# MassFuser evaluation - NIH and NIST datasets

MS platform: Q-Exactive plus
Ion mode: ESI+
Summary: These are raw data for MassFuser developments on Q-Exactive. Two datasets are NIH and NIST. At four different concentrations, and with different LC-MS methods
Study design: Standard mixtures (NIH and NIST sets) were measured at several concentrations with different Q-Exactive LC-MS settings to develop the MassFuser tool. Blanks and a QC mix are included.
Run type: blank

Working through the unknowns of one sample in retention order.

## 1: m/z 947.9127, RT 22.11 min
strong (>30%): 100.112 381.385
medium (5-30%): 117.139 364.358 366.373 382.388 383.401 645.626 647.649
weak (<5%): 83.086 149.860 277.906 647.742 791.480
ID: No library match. Formula: undetermined.

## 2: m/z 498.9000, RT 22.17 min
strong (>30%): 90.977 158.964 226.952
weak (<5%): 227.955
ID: Probably not a sample metabolite as such: salt cluster ion, C7H3O10F6Na6+. (p = 0.96)

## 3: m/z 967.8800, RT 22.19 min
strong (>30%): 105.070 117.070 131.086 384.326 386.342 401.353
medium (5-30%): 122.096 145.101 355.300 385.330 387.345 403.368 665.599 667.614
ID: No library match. Formula: undetermined.

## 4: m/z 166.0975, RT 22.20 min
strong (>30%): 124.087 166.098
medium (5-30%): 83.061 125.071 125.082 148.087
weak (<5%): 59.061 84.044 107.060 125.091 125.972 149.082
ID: Likely formula C8H11N3O ([M+H]+, ion C8H12N3O+). (p = 0.89).
Assigned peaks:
166.098 C8H12N3O+ precursor
148.087 C8H10N3+ (loss of H2O)
125.071 C6H9N2O+ (loss of C2H3N)
124.087 C6H10N3+ (loss of C2H2O)
83.061 C4H7N2+ (loss of C4H5NO)
Chance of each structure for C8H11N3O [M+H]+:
N-(2,5-dimethylpyrimidin-4-yl)acetamide, CC(=O)Nc1nc(C)ncc1C (in silico): 0.09
CC(=O)Nc1cnc(C)nc1C (in silico): 0.04
CC(=O)Nc1nc(C)cnc1C (in silico): 0.04
other: 0.83

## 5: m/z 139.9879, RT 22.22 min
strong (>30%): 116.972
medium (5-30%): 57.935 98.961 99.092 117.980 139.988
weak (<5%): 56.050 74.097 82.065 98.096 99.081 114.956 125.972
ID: Probably not a sample metabolite as such: nickel adduct ion, NiC4H6N2+. (p = 0.60)

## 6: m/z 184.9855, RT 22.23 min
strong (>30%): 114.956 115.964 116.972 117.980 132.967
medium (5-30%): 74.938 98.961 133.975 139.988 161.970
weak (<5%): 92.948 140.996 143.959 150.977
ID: Reads as inorganic or metal-containing ion. (p = 0.80)

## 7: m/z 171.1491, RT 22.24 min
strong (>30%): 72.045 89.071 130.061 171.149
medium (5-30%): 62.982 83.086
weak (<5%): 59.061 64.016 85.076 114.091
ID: Tentatively 3-Cyclohexyl-1,1-dimethylurea, CN(C)C(=O)NC1CCCCC1 (C9H18N2O, [M+H]+). (p = 0.54).
Assigned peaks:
171.149 C9H19N2O+ precursor
114.091 C6H12NO+ (loss of C3H7N)
89.071 C3H9N2O+ (loss of C6H10)
85.076 C4H9N2+ (loss of C5H10O)
83.086 C6H11+ (loss of C3H8N2O)
72.045 C3H6NO+ (loss of C6H13N)
59.061 C2H7N2+ (loss of C7H12O)
Chance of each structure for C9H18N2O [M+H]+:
3-Cyclohexyl-1,1-dimethylurea, CN(C)C(=O)NC1CCCCC1: 0.54
other: 0.46

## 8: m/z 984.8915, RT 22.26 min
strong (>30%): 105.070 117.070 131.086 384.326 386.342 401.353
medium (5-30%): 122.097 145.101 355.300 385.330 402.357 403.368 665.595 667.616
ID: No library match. Formula: undetermined.

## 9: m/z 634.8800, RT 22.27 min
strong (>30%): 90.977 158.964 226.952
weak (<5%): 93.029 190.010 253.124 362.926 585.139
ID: Reads as inorganic or metal-containing ion. (p = 0.80)

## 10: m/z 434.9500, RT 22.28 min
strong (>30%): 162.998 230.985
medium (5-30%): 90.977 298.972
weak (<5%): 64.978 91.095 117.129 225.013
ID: Reads as inorganic or metal-containing ion. (p = 0.80)

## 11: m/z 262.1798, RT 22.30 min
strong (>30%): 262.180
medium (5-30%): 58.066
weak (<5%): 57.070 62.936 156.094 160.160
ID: Best ion formula, uncertain: C16H24NO2+. This scan alone may not settle the call. (p = 0.86).
Assigned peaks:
262.180 C16H24NO2+ precursor
58.066 C3H8N+
57.070 C4H9+
Chance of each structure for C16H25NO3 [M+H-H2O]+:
Axomadol, COc1cccc(C2(O)CC(O)CCC2CN(C)C)c1: 0.30
other: 0.70

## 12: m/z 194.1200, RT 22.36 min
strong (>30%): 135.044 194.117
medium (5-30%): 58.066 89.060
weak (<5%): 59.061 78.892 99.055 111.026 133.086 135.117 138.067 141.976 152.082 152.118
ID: Likely formula C11H15NO2 ([M+H]+, ion C11H16NO2+). (p = 0.80).
Assigned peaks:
194.117 C11H16NO2+ precursor
135.117 C10H15+ (loss of CHNO2)
135.044 C8H7O2+ (loss of C3H9N)
58.066 C3H8N+ (loss of C8H8O2)

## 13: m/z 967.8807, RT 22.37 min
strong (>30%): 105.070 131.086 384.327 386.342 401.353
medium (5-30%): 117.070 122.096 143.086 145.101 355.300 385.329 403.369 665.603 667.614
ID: Best ion formula, uncertain: C61H116NaO6+. This spectrum alone may not be enough to confirm it. (p = 0.52).
Assigned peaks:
665.603 C40H82NaO5+
145.101 C11H13+
143.086 C11H11+
131.086 C10H11+
117.070 C9H9+
105.070 C8H9+

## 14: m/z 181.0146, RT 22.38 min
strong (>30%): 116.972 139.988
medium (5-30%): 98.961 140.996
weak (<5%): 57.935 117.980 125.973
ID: Reads as inorganic or metal-containing ion. (p = 0.80)

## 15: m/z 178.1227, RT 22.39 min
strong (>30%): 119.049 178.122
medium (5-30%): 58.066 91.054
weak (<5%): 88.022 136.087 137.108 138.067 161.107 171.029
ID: Likely formula C11H15NO ([M+H]+, ion C11H16NO+). (p = 0.80).
Assigned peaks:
178.122 C11H16NO+ precursor
119.049 C8H7O+ (loss of C3H9N)
91.054 C7H7+ (loss of C4H9NO)
58.066 C3H8N+ (loss of C8H8O)

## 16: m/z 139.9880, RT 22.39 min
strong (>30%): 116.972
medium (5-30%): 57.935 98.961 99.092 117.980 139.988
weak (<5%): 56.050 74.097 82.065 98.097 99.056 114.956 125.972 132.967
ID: Probably not a sample metabolite as such: nickel adduct ion, NiC4H6N2+. (p = 0.60)

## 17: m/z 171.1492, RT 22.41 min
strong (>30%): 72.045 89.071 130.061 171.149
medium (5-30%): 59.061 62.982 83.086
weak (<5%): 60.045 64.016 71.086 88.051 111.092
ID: Tentatively 3-Cyclohexyl-1,1-dimethylurea, CN(C)C(=O)NC1CCCCC1 (C9H18N2O, [M+H]+). (p = 0.53).
Assigned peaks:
171.149 C9H19N2O+ precursor
111.092 C6H11N2+ (loss of C3H8O)
89.071 C3H9N2O+ (loss of C6H10)
83.086 C6H11+ (loss of C3H8N2O)
72.045 C3H6NO+ (loss of C6H13N)
60.045 C2H6NO+ (loss of C7H13N)
59.061 C2H7N2+ (loss of C7H12O)
Chance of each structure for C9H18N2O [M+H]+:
3-Cyclohexyl-1,1-dimethylurea, CN(C)C(=O)NC1CCCCC1: 0.53
other: 0.47

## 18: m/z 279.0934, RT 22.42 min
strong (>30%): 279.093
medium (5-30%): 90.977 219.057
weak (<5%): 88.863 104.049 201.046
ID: Ion formula C18H16OP+; adduct and structure open. This scan alone may not settle the call.

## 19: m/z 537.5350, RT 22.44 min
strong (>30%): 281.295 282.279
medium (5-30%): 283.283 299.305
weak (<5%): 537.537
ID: [M+H]+ of C34H68N2O2; a weak lead is N-[2-(hexadecanoylamino)ethyl]hexadecanamide, CCCCCCCCCCCCCCCC(=O)NCCNC(=O)CCCCCCCCCCCCCCC or something close to it. (p = 0.68).
Assigned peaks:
537.537 C34H69N2O2+ precursor
299.305 C18H39N2O+
282.279 C18H36NO+
281.295 C18H37N2+
Chance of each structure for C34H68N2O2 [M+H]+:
N-[2-(hexadecanoylamino)ethyl]hexadecanamide, CCCCCCCCCCCCCCCC(=O)NCCNC(=O)CCCCCCCCCCCCCCC: 0.68
other: 0.32

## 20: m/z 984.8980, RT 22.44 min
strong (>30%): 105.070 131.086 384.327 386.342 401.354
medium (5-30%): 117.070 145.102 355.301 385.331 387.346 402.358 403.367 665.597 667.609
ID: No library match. Formula: undetermined.

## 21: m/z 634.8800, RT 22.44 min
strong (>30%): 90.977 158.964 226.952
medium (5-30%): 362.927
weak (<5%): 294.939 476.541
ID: Reads as inorganic or metal-containing ion. (p = 0.80)

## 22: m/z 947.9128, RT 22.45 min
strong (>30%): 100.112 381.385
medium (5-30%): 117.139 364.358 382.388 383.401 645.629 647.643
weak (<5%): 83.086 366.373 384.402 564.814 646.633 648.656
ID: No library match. Formula: undetermined.

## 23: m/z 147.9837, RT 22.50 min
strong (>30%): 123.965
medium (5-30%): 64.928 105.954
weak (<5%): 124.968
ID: Reads as inorganic or metal-containing ion. (p = 0.80)

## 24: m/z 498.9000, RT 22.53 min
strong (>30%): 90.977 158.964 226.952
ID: Probably not a sample metabolite as such: salt cluster ion, C7H3O10F6Na6+. (p = 0.96)

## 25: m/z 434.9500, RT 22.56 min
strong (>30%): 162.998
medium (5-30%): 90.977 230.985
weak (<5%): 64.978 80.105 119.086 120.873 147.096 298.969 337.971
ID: Reads as inorganic or metal-containing ion. (p = 0.80)

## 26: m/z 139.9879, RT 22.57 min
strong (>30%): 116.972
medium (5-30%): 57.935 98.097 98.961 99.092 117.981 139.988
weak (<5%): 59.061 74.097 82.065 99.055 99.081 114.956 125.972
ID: Probably not a sample metabolite as such: nickel adduct ion, NiC4H6N2+. (p = 0.60)

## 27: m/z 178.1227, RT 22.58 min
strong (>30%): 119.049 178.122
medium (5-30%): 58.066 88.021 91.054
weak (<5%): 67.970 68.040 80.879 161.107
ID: Likely formula C11H15NO ([M+H]+, ion C11H16NO+). (p = 0.80).
Assigned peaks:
178.122 C11H16NO+ precursor
119.049 C8H7O+ (loss of C3H9N)
91.054 C7H7+ (loss of C4H9NO)
58.066 C3H8N+ (loss of C8H8O)

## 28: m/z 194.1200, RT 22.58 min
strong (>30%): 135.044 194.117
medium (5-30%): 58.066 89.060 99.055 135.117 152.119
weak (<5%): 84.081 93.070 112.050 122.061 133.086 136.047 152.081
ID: Likely formula C11H15NO2 ([M+H]+, ion C11H16NO2+). (p = 0.80).
Assigned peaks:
194.117 C11H16NO2+ precursor
135.117 C10H15+ (loss of CHNO2)
135.044 C8H7O2+ (loss of C3H9N)
122.061 C7H8NO+ (loss of C4H8O)
93.070 C7H9+ (loss of C4H7NO2)
84.081 C5H10N+ (loss of C6H6O2)
58.066 C3H8N+ (loss of C8H8O2)

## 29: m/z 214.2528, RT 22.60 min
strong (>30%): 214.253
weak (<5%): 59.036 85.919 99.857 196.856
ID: Best ion formula, uncertain: C14H32N+. This scan alone may not settle the call.
